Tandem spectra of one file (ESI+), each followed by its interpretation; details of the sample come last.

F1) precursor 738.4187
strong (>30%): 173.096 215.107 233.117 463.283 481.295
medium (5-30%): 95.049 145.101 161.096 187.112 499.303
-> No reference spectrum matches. No formula scored well. Fragments with one fitting formula: 145.101 C11H13+. tR 223 s.

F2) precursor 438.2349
strong (>30%): 85.029 [C4H5O2+] 97.029 [C5H5O2+] 105.018 [C3H5O4+] 109.029 [C6H5O2+] 127.039 [C6H7O3+] 145.050 [C6H9O4+] 159.029 [C6H7O5+]
medium (5-30%): 81.034 [C5H5O+] 87.008 [C3H3O3+] 99.044 [C5H7O2+]
-> Tentative composition C19H36NO10+. Estimated probability 0.75. tR 230 s.

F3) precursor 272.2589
strong (>30%): 254.248 [C16H32NO+]
medium (5-30%): 100.074 272.259 [precursor]
weak (<5%): 86.058 100.081 195.138
-> Ion C16H34NO2+, likely [M+H]+ of C16H33NO2; structure open. Estimated probability 0.80. tR 272 s.
Ranked candidates for C16H33NO2 [M+H]+: CCCCCCCCCCCCN1CCOC(O)C1 (in silico), p=0.11; not listed, p=0.89

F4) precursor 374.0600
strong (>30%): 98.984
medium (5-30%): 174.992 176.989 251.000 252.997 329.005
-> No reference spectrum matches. Tentative formulas, best first: C12H18NNaO9P+ 0.17. tR 275 s.

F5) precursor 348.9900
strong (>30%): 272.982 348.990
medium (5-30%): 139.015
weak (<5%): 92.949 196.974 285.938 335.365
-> Likely Tris(1-chloro-2-propyl)phosphate, CC(CCl)OP(=O)(OC(C)CCl)OC(C)CCl or a close isomer (C9H18Cl3O4P, [M+Na]+). Estimated probability 0.76. tR 275 s.
Ranked candidates for C9H18Cl3O4P [M+Na]+: Tris(1-chloro-2-propyl)phosphate, CC(CCl)OP(=O)(OC(C)CCl)OC(C)CCl, p=0.48; Tris(3-chloropropyl) phosphate, O=P(OCCCCl)(OCCCCl)OCCCCl, p=0.07; bis(1-chloropropan-2-yl) 2-chloropropyl phosphate, CC(Cl)COP(=O)(OC(C)CCl)OC(C)CCl, p=0.06; Tris(2-chloropropyl) phosphate, CC(Cl)COP(=O)(OCC(C)Cl)OCC(C)Cl, p=0.06; not listed, p=0.33

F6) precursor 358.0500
strong (>30%): 98.984 174.992
medium (5-30%): 251.000 327.008 [C9H19Cl3O4P+]
-> Tentative composition C10H24Cl3NO4P+. Estimated probability 0.78. tR 276 s.
Ranked candidates for C10H20Cl3O4P [M+NH4]+: CC(CCl)OP(=O)(OC(C)CCl)OC(C)CCCl (in silico), p=0.06; O=P(OCCCCl)(OCCCCl)OCCCCCl (in silico), p=0.05; CCC(Cl)COP(=O)(OCC(C)Cl)OCC(C)Cl (in silico), p=0.05; not listed, p=0.84

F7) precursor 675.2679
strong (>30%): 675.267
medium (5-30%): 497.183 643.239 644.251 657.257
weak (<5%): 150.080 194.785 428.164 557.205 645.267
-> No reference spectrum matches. Tentative formulas, best first: C35H39N4O10+ 0.16. Losses from the precursor: H2O to 657.257, CH4O to 643.239. tR 279 s.

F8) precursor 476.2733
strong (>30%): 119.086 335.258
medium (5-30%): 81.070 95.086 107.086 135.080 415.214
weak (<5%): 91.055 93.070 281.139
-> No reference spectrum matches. No formula scored well. Fragments with one fitting formula: 119.086 C9H11+, 107.086 C8H11+, 95.086 C7H11+, 81.070 C6H9+. tR 289 s.

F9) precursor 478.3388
strong (>30%): 95.086 [C7H11+] 103.039 [C4H7O3+] 107.086 [C8H11+] 135.117 [C10H15+] 207.123 [C9H19O5+] 253.128 [C10H21O7+]
medium (5-30%): 121.101 [C9H13+] 133.086 [C6H13O3+] 191.180 [C14H23+] 235.118 [C10H19O6+]
-> Ion C24H48NO8+, likely [M+NH4]+ of C24H44O8; structure open. A better scan would help confirm this. Estimated probability 0.77. tR 293 s.
Ranked candidates for C24H44O8 [M+NH4]+: O=C(CCCCCCCC=CCCCCCCCC(=O)OCC(O)CO)OCC(O)CO (in silico), p=0.06; bis(1,3-dihydroxypropan-2-yl) (Z)-octadec-9-enedioate, O=C(CCCCCCCC=CCCCCCCCC(=O)OC(CO)CO)OC(CO)CO, p=0.05; not listed, p=0.89

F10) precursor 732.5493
strong (>30%): 117.091 [C6H13O2+] 175.133 [C9H19O3+]
medium (5-30%): 101.096 [C6H13O+] 115.075 [C6H11O2+] 233.175 [C12H25O4+] 384.408 439.657
weak (<5%): 140.900
-> Likely PPG (12), CC(O)COC(C)COC(C)COC(C)COC(C)COC(C)COC(C)COC(C)COC(C)COC(C)COC(C)COC(C)CO (C36H74O13, [M+NH4]+). Estimated probability 0.88. tR 293 s.
Ranked candidates for C36H74O13 [M+NH4]+: PPG (12), CC(O)COC(C)COC(C)COC(C)COC(C)COC(C)COC(C)COC(C)COC(C)COC(C)COC(C)COC(C)CO, p=0.88; not listed, p=0.12

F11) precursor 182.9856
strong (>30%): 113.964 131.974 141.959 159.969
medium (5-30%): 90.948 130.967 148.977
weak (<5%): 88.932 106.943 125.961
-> Reads as inorganic or metal-containing ion. Estimated probability 0.80. tR 296 s.

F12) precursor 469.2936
strong (>30%): 98.984 [H4O4P+] 173.021 [C3H10O6P+]
medium (5-30%): 75.044 [C3H7O2+] 81.070 [C6H9+] 83.086 [C6H11+] 95.086 [C7H11+] 97.101 [C7H13+] 109.101 [C8H13+] 111.117 [C8H15+] 155.011 [C3H8O5P+]
-> Tentatively the lipid LPG O-16:1 (C22H45O8P, [M+H]+). Estimated probability 0.58. tR 298 s.

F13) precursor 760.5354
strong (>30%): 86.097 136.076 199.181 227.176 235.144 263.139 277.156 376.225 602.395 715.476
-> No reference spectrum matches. No formula scored well. Losses from the precursor: C2H7N to 715.476. Fragments with one fitting formula: 136.076 C8H10NO+, 86.097 C5H12N+. Possible markers: 136.076 (tyrosine immonium). tR 301 s.

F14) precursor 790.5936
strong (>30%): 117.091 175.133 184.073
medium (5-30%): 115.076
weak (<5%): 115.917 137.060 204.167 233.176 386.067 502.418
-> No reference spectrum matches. No formula scored well. Fragments with one fitting formula: 117.091 C6H13O2+, 115.076 C6H11O2+. tR 302 s.

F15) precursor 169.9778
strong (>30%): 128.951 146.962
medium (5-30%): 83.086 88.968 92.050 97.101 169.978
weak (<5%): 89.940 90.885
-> Reads as inorganic or metal-containing ion. Estimated probability 0.80. tR 303 s.

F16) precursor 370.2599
strong (>30%): 209.118 [C12H17O3+] 237.113 269.139 [C14H21O5+] 325.201 [C18H29O5+]
medium (5-30%): 293.175 [C17H25O4+]
weak (<5%): 111.044 115.039 153.054 181.050 [C9H9O4+] 191.107
-> Tentative composition C20H36NO5+. Estimated probability 0.60. tR 304 s.

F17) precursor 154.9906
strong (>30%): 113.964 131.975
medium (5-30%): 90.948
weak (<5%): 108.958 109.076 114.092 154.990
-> Reads as inorganic or metal-containing ion. Estimated probability 0.80. tR 305 s.

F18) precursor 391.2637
strong (>30%): 93.070 [C7H9+] 95.049 [C6H7O+] 105.070 [C8H9+] 119.086 [C9H11+] 143.086 [C11H11+] 145.101 [C11H13+] 149.024 157.101 [C12H13+] 209.133 [C16H17+] 391.265 [precursor]
-> Tentative composition C27H35O2+. A better scan would help confirm this. Estimated probability 0.80. tR 309 s.

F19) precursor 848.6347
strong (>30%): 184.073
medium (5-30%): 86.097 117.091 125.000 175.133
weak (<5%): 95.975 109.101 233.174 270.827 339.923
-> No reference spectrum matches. No formula scored well. Fragments with one fitting formula: 117.091 C6H13O2+, 86.097 C5H12N+. tR 311 s.

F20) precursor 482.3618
strong (>30%): 104.107 [C5H14NO+]
medium (5-30%): 86.096 [C5H12N+] 125.000 [C2H6O4P+] 184.074 [C5H15NO4P+] 482.360 [precursor]
-> Likely the lipid LPC O-16:0 (C24H52NO6P, [M+H]+). Estimated probability 0.84. tR 312 s.

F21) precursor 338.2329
strong (>30%): 293.174 [C17H25O4+]
medium (5-30%): 191.107 [C12H15O2+] 237.111 [C13H17O4+]
weak (<5%): 79.960 83.086 [C6H11+] 84.013 133.004 137.097 [C9H13O+] 237.949 275.160
-> Ion formula C19H32NO4+; adduct and structure open. A better scan would help confirm this. Estimated probability 0.94. tR 317 s.

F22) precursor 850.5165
strong (>30%): 184.073 667.455
medium (5-30%): 86.097 [C5H12N+] 146.982 [C2H5NaO4P+] 349.200 791.446 [C41H69NaO11P+]
weak (<5%): 125.000 137.059 331.187 850.519 [precursor]
-> Ion C44H78NNaO11P+, likely [M+Na]+ of C44H78NO11P; structure open. Estimated probability 0.76. tR 318 s.

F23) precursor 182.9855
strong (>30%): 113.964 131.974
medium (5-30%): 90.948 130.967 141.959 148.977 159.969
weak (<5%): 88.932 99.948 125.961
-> Reads as inorganic or metal-containing ion. Estimated probability 0.80. tR 318 s.

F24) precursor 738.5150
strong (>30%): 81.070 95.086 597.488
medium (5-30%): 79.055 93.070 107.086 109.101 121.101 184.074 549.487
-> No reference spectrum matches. Tentative formulas, best first: C41H72NO10+ 0.67. If C41H72NO10+: peaks explained: 597.488 C39H65O4+, 549.487 C35H65O4+, 121.101 C9H13+, 109.101 C8H13+, 107.086 C8H11+, 95.086 C7H11+, 93.070 C7H9+, 81.070 C6H9+, 79.055 C6H7+. tR 322 s.

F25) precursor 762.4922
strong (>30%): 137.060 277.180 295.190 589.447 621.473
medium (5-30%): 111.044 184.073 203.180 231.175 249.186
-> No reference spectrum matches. No formula scored well. Losses from the precursor: C2H8NO4P to 621.473. Fragments with one fitting formula: 111.044 C6H7O2+. tR 323 s.

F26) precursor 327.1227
strong (>30%): 239.070 [C15H11O3+] 271.097 [C16H15O4+] 327.123 [precursor]
medium (5-30%): 203.034 [C11H7O4+] 253.086 [C16H13O3+] 259.097 [C15H15O4+] 285.112 [C17H17O4+] 297.112 [C18H17O4+] 312.099 [C18H16O5+•]
weak (<5%): 217.050 [C12H9O4+]
-> Ion C19H19O5+, likely [M+H]+ of C19H18O5; structure open. Estimated probability 0.85. tR 324 s.

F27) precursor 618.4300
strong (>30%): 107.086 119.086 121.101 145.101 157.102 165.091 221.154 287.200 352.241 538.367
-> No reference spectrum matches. Tentative formulas, best first: C36H61NO5P+ 0.14; C43H56NO2+ 0.12. Fragments with one fitting formula: 157.102 C12H13+, 145.101 C11H13+, 121.101 C9H13+, 119.086 C9H11+, 107.086 C8H11+. tR 330 s.

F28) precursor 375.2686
strong (>30%): 93.070 [C7H9+] 95.086 [C7H11+] 105.070 [C8H9+] 107.086 [C8H11+] 119.086 [C9H11+] 121.101 [C9H13+] 131.086 [C10H11+] 133.101 [C10H13+] 145.101 [C11H13+] 157.101 [C12H13+]
-> Tentative composition C27H35O+. Estimated probability 0.74. tR 331 s.
Ranked candidates: 3-hydroxy-10'-apo-alpha-carotenal, CC(C=CC=O)=CC=CC=C(C)C=CC=C(C)C=CC1C(C)=CC(O)CC1(C)C as [M+H-H2O]+, p=0.13; CC(C=CC=O)=CC=CC=C(C)C=CC=C(C)C=CC1C(C)=CC=CC1(C)C as [M+H]+ (in silico), p=0.09; not listed, p=0.78

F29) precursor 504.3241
strong (>30%): 319.109 [C17H20O4P+] 375.172 [C21H28O4P+] 431.235 [C25H36O4P+]
medium (5-30%): 263.047 [C13H12O4P+] 487.298 [C29H44O4P+]
-> [M+NH4]+ of C29H43O4P; best candidate, uncertain: CC(C)(C)c1cc2c(c(C(C)(C)C)c1)OP(=O)(O)Oc1c(cc(C(C)(C)C)cc1C(C)(C)C)C2. Estimated probability 0.63. tR 334 s.
Ranked candidates for C29H43O4P [M+NH4]+: CC(C)(C)c1cc2c(c(C(C)(C)C)c1)OP(=O)(O)Oc1c(cc(C(C)(C)C)cc1C(C)(C)C)C2, p=0.63; not listed, p=0.37

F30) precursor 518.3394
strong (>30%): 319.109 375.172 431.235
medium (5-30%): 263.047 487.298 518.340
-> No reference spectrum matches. Tentative formulas, best first: C30H49NO4P+ 0.29. Losses from the precursor: CH5N to 487.298. tR 334 s.

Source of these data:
Organism: Cucumis melo
Mass spectrometer: Q Exactive
This injection: treatment: Pseudomonas 1606; material: leaf 2
Title: bacterized plants
